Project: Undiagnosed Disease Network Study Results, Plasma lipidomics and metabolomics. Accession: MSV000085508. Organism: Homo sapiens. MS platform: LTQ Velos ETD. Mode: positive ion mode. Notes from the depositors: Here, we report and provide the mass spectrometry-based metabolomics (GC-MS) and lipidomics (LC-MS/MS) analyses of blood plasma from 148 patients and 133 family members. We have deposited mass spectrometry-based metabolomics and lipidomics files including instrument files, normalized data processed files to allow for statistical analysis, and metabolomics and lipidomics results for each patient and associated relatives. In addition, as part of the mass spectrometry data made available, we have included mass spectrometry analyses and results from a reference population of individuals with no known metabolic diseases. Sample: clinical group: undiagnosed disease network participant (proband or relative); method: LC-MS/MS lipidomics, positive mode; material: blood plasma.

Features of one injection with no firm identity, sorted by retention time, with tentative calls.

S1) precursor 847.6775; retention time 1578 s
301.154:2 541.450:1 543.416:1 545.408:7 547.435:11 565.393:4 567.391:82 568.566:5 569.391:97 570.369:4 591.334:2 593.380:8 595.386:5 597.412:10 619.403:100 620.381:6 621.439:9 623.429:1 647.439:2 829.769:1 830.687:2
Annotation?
The ion is C53H92NaO6+. A better scan would help confirm this. Some main peaks are unassigned, so the spectrum may be mixed.

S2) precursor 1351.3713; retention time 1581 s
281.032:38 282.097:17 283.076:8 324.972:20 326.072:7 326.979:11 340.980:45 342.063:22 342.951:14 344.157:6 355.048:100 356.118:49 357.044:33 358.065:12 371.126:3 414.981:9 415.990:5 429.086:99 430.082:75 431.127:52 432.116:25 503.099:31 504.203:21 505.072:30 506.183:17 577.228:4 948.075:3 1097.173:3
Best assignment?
Reads as siloxane background ion. A better scan would help confirm this. Estimated probability 0.93.

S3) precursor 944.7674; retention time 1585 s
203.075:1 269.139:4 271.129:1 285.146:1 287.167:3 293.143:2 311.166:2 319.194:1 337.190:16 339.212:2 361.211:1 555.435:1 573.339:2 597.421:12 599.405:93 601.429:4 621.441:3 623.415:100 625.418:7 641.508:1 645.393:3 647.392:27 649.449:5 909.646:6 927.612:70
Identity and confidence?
Tentative composition C61H102NO6+. Some main peaks are unassigned, so the spectrum may be mixed.

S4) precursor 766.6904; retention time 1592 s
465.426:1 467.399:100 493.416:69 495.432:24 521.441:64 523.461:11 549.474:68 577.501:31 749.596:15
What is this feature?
The ion is C47H92NO6+.

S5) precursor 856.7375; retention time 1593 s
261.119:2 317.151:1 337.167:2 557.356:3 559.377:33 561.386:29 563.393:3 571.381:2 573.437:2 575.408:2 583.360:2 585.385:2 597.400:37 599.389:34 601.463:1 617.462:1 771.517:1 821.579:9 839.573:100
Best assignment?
The ion is C54H98NO6+. A better scan would help confirm this. Some main peaks are unassigned, so the spectrum may be mixed.

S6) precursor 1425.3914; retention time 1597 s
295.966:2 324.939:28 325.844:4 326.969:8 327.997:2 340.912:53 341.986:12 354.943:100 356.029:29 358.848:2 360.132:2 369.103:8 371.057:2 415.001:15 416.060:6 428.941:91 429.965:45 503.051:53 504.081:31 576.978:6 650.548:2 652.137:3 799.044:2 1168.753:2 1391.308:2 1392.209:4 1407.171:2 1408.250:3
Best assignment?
Reads as siloxane background ion. A better scan would help confirm this. Estimated probability 0.93.

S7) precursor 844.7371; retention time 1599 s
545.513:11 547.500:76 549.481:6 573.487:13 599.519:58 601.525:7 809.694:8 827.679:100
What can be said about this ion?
Tentative composition C53H98NO6+.

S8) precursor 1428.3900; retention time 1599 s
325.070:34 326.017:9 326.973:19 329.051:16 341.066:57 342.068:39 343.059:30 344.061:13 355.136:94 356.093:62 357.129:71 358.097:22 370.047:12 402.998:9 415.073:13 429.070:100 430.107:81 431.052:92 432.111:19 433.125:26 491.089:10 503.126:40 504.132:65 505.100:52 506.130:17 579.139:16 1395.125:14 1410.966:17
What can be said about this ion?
Reads as siloxane background ion. A better scan would help confirm this. Estimated probability 0.93.
